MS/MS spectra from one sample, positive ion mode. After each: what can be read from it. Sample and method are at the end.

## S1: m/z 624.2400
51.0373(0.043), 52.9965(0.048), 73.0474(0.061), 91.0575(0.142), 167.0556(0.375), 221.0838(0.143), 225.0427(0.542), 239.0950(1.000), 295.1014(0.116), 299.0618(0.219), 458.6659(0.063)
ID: Reads as siloxane background ion. Observed at 663 s.

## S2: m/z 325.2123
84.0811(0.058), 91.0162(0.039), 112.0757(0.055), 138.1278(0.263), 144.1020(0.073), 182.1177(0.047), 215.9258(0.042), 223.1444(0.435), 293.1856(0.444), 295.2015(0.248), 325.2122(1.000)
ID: C17H29N2O4+; most likely C17H28N2O4 as [M+H]+. No structure assigned. Observed at 679 s.
Annotated peaks: 325.2122 C17H29N2O4+ precursor | 295.2015 C16H27N2O3+ (CH2O lost) | 293.1856 C16H25N2O3+ (CH4O lost) | 223.1444 C12H19N2O2+ | 182.1177 C10H16NO2+ | 144.1020 C7H14NO2+ | 138.1278 C9H16N+ | 112.0757 C6H10NO+ | 84.0811 C5H10N+

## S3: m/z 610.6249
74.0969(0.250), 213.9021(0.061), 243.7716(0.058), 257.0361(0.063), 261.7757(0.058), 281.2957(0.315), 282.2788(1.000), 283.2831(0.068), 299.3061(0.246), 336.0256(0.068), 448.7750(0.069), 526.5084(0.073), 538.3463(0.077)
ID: Tentative formulas, best first: C38H80N3O2+ (58% of fragment height). If right, neutral C38H79N3O2, [M+H]+. Under C38H80N3O2+: main product ions: 299.3061 C18H39N2O+, 282.2788 C18H36NO+, 281.2957 C18H37N2+, 74.0969 C4H12N+. Observed at 696 s.

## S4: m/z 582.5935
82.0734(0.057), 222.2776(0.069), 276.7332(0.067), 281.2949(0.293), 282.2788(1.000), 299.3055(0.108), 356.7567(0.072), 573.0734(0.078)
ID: Tentative composition C36H76N3O2+. Observed at 698 s.
Ranked candidates for C36H72N2O2 [M+NH4]+: N-[2-(hexadecanoylamino)ethyl]octadecanamide, CCCCCCCCCCCCCCCCCC(=O)NCCNC(=O)CCCCCCCCCCCCCCC 0.43 | not listed 0.57
Annotated peaks: 299.3055 C18H39N2O+ | 282.2788 C18H36NO+ | 281.2949 C18H37N2+

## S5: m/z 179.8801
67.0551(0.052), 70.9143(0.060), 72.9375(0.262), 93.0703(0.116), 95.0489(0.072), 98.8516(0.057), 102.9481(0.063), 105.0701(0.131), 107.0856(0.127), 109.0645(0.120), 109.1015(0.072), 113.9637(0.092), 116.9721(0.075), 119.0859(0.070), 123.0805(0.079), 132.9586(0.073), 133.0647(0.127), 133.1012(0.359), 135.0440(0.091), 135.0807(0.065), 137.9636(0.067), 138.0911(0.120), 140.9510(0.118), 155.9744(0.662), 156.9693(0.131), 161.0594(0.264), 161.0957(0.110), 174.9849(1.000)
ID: Not annotated. Observed at 738 s.

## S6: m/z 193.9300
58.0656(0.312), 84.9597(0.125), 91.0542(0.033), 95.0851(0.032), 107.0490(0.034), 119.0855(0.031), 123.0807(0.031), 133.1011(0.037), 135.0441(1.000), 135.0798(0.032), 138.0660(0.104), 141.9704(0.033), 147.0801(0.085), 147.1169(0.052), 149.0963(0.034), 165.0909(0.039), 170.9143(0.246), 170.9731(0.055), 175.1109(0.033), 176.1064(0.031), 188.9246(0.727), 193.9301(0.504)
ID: No annotation. Observed at 743 s.

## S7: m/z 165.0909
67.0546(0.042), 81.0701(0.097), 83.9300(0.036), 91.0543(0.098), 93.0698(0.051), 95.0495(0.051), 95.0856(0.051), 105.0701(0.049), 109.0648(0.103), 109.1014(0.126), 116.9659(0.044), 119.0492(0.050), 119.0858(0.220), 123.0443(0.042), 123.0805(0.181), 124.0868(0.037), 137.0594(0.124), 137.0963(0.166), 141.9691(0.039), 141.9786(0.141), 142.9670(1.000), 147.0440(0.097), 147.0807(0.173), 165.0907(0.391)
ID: Composition C10H13O2+; not identified further. Observed at 745 s.

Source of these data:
Acquired on: Q Exactive
Sample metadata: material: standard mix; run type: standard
Study: SEED - Saliva Dataset
